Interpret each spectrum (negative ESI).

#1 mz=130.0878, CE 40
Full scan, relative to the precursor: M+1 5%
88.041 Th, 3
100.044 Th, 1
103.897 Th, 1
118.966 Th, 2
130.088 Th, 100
Best ion formula, uncertain: C6H12NO2-. tR 62 s.

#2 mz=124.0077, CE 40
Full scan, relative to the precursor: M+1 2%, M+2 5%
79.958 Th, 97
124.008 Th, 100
[M-H]- of C2H7NO3S; best candidate, uncertain: Taurine, NCCS(=O)(=O)O. Class: Organic sulfonic acids and derivatives. Estimated probability 0.62. tR 61 s.
Candidates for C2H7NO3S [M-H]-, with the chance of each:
- Taurine, NCCS(=O)(=O)O (62%)
- other (38%)

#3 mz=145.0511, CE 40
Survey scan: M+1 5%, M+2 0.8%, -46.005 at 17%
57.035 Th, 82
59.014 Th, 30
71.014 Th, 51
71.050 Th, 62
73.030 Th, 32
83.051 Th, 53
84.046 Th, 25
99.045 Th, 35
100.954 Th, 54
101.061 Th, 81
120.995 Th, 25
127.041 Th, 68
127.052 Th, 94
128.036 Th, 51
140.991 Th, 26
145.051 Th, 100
Ion formula C6H9O4-; adduct and structure open. Estimated probability 1.00. tR 58 s.
Fragment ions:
- 57.035: C3H5O- loss of C3H4O3
- 59.014: C2H3O2- loss of C4H6O2
- 71.014: C3H3O2- loss of C3H6O2
- 71.050: C4H7O- loss of C2H2O3
- 73.030: C3H5O2- loss of C3H4O2
- 83.051: C5H7O- loss of CH2O3
- 99.045: C5H7O2- loss of CH2O2
- 101.061: C5H9O2- loss of CO2
- 127.041: C6H7O3- loss of H2O
- 145.051: C6H9O4- (precursor)

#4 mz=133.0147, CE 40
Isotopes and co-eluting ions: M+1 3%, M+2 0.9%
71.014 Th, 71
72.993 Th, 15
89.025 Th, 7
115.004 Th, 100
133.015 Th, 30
Ion formula C4H5O5-; adduct and structure open. This scan alone may not settle the call. Estimated probability 0.98. tR 58 s.
Fragment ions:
- 71.014: C3H3O2- loss of CH2O3
- 72.993: C2HO3- loss of C2H4O2
- 89.025: C3H5O3- loss of CO2
- 115.004: C4H3O4- loss of H2O
- 133.015: C4H5O5- (precursor)

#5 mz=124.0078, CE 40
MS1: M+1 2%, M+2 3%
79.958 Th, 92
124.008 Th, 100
[M-H]- of C2H7NO3S; best candidate, uncertain: Taurine, NCCS(=O)(=O)O. Class: Organic sulfonic acids and derivatives. Estimated probability 0.62. tR 64 s.
Candidates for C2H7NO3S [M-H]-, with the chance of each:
- Taurine, NCCS(=O)(=O)O (62%)
- other (38%)

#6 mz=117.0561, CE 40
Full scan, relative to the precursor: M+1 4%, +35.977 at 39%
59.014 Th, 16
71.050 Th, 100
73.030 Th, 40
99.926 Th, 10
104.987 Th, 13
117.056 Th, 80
Ion formula C5H9O3-; adduct and structure open. This scan alone may not settle the call. Estimated probability 0.98. tR 64 s.
Fragment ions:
- 59.014: C2H3O2- loss of C3H6O
- 71.050: C4H7O- loss of CH2O2
- 73.030: C3H5O2- loss of C2H4O
- 117.056: C5H9O3- (precursor)

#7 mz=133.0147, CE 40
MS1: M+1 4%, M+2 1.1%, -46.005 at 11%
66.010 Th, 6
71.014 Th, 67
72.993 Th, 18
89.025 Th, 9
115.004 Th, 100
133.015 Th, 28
Ion formula C4H5O5-; adduct and structure open. This scan alone may not settle the call. Estimated probability 0.98. tR 62 s.
Fragment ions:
- 71.014: C3H3O2- loss of CH2O3
- 72.993: C2HO3- loss of C2H4O2
- 89.025: C3H5O3- loss of CO2
- 115.004: C4H3O4- loss of H2O
- 133.015: C4H5O5- (precursor)

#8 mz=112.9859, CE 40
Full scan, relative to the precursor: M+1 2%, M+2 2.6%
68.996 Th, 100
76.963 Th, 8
[M-H]- of C2HF3O2; best candidate, uncertain: Trifluoroacetic acid, O=C(O)C(F)(F)F. This scan alone may not settle the call. Estimated probability 0.54. tR 62 s.
Candidates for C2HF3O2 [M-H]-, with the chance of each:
- Trifluoroacetic acid, O=C(O)C(F)(F)F (54%)
- 2,2-difluoro-2-hydroxyacetyl fluoride, O=C(F)C(O)(F)F (10%)
- 3,3,4-trifluorodioxetane, FC1OOC1(F)F (5%)
- other (31%)
Fragment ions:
- 68.996: CF3- loss of CO2

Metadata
Organism: Homo sapiens
Mass spectrometer: Thermo Q Exactive HF-X Orbitrap
Treatment: untreated control
Material: monocytes (cultured cells)
Method: reversed phase C18, negative mode
This injection: chromatography: Reversed phase; ACQUITY UPLC BEH C18 (100 x 2.1mm,1.7um); sample source: Cultured cells
Study: Lactate activates trained immunity by fueling the tricarboxylic acid cycle and regulating histone lactylation
